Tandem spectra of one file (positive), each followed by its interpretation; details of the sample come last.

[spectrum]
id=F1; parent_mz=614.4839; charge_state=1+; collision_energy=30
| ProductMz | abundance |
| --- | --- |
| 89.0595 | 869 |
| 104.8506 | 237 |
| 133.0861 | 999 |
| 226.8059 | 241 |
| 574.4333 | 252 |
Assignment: C31H68NO10+; most likely C31H64O10 as [M+NH4]+. No structure assigned. Confidence 0.72. Eluted at 738 s.
Peak formulas, by exact mass: 89.0595 C4H9O2+; 133.0861 C6H13O3+
Ranked candidates for C31H64O10 [M+NH4]+: CCCCCCCCCCCCCOCCOCCOCCOCCOCCOCCOCCOCCOCCO (18%); none of these (82%)

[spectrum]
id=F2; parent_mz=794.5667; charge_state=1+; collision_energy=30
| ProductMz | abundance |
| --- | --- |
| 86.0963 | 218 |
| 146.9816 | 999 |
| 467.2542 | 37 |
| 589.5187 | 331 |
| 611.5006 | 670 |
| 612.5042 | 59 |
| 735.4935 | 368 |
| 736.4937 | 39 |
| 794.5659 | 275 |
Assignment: Tentative composition C43H82NNaO8P+. Confidence 0.67. Eluted at 739 s.
Peak formulas, by exact mass: 86.0963 C5H12N+; 146.9816 C2H5NaO4P+; 589.5187 C38H69O4+; 735.4935 C40H73NaO8P+ (loss of C3H9N); 794.5659 C43H82NNaO8P+ precursor

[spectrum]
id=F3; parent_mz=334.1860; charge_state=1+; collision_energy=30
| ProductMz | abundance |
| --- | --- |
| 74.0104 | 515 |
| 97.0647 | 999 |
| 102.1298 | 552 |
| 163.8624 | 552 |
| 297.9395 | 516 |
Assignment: Tentative composition C15H28NO7+. This scan alone may not settle the call. Some main peaks are unassigned, so the spectrum may be mixed. Eluted at 739 s.

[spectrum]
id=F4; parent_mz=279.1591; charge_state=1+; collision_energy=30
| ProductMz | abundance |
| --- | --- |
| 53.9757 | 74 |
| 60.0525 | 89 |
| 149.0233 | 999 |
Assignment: Tentative composition C16H23O4+. Likely class: Benzene and substituted derivatives. Confidence 0.89. Eluted at 739 s.
Peak formulas, by exact mass: 149.0233 C8H5O3+
Ranked candidates for C16H22O4 [M+H]+: Dibutyl phthalate, CCCCOC(=O)c1ccccc1C(=O)OCCCC (26%); Octyl hydrogen phthalate, CCCCCCCCOC(=O)c1ccccc1C(=O)O (4%); Diisobutyl phthalate, CC(C)COC(=O)c1ccccc1C(=O)OCC(C)C (4%); none of these (66%)

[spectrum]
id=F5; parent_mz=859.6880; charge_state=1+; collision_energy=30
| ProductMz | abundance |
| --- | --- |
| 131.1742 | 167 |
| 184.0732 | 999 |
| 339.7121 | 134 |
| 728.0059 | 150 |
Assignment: C48H96N2O8P+; most likely C48H92NO8P as [M+NH4]+. No structure assigned. This scan alone may not settle the call. Confidence 0.77. Eluted at 739 s.
Peak formulas, by exact mass: 184.0732 C5H15NO4P+

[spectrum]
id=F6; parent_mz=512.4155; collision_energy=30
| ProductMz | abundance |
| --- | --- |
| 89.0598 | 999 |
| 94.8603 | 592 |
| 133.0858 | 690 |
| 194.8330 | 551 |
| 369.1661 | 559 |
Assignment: C26H58NO8+; most likely C26H54O8 as [M+NH4]+. No structure assigned. Some main peaks are unassigned, so the spectrum may be mixed. Eluted at 739 s.

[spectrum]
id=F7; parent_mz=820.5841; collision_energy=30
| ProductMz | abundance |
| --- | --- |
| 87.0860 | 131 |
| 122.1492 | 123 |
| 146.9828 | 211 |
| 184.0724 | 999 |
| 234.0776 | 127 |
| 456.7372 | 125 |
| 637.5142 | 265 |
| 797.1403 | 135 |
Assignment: Tentative composition C47H83NO8P+. Eluted at 740 s.
Peak formulas, by exact mass: 184.0724 C5H15NO4P+; 637.5142 C35H74O7P+

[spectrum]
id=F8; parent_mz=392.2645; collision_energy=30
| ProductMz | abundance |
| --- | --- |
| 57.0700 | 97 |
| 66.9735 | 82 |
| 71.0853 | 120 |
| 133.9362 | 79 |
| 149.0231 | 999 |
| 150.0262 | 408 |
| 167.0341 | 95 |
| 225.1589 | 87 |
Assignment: Small ions: 71.0853 C5H11+, 57.0700 C4H9+. The spectrum may be mixed. Eluted at 740 s.

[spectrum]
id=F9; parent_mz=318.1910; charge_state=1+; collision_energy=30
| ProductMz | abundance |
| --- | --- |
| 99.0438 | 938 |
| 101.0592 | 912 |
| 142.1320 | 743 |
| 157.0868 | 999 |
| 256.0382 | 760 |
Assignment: Tentative composition C15H28NO6+. This scan alone may not settle the call. Eluted at 740 s.

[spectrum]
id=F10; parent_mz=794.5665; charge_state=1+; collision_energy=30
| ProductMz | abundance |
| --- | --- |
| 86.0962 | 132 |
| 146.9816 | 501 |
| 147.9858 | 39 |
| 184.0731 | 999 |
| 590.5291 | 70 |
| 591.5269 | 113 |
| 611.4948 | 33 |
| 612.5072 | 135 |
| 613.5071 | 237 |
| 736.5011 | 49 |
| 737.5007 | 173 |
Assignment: Tentative composition C43H82NNaO8P+. Likely class: Glycerophospholipids. Confidence 0.74. Eluted at 740 s.
Peak formulas, by exact mass: 86.0962 C5H12N+; 146.9816 C2H5NaO4P+; 590.5291 C41H68NO+; 612.5072 C34H72NNaO4P+

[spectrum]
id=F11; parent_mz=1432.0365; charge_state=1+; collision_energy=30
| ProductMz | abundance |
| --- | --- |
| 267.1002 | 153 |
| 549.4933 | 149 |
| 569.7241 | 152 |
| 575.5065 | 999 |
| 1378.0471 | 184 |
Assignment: Tentative composition C78H149N2O16P2+. This ion alone may not settle the call. Some main peaks are unassigned, so the spectrum may be mixed. Eluted at 741 s.

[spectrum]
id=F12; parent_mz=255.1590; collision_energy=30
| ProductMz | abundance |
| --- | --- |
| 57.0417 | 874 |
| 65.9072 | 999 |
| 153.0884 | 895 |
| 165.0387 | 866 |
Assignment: Tentative composition C14H23O4+. This scan alone may not settle the call. Some main peaks are unassigned, so the spectrum may be mixed. The spectrum may be mixed. Eluted at 741 s.

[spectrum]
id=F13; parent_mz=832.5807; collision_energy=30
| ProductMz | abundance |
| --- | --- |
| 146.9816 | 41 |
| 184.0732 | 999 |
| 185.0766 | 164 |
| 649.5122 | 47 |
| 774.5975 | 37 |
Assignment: Tentative composition C46H84NNaO8P+. This scan alone may not settle the call. Confidence 0.88. The spectrum may be mixed. Eluted at 741 s.
Peak formulas, by exact mass: 146.9816 C2H5NaO4P+

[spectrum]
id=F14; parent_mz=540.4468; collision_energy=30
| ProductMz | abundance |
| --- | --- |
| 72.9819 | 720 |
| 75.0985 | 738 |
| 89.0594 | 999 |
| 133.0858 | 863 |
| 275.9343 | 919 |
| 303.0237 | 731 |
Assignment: Tentative composition C28H62NO8+. Some main peaks are unassigned, so the spectrum may be mixed. Eluted at 741 s.

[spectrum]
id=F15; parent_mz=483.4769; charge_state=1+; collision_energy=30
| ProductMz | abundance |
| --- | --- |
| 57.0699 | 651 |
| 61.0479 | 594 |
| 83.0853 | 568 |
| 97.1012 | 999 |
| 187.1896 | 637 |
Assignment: Tentative composition C31H63O3+. This scan alone may not settle the call. Confidence 0.71. Eluted at 742 s.
Peak formulas, by exact mass: 57.0699 C4H9+; 83.0853 C6H11+; 97.1012 C7H13+
Ranked candidates for C31H62O3 [M+H]+: Methyl 30-hydroxytriacontanoate, COC(=O)CCCCCCCCCCCCCCCCCCCCCCCCCCCCCO (7%); omega-hydroxyhentriacontanoic acid, O=C(O)CCCCCCCCCCCCCCCCCCCCCCCCCCCCCCO (5%); methyl (5S)-5-hydroxytriacontanoate, CCCCCCCCCCCCCCCCCCCCCCCCCC(O)CCCC(=O)OC (3%); none of these (85%)

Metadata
Source: Caenorhabditis elegans
Acquired on: Thermo Orbitrap ID-X Tribrid
Material: whole worms (day 1 adults)
Method: positive mode lipidomics, C18
Genotype: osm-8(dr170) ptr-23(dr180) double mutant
Medium: NGM plates with OP50, 51 mM NaCl
Time: day 1 adult
Sample metadata: sample source: C.Elegans tissue
Project: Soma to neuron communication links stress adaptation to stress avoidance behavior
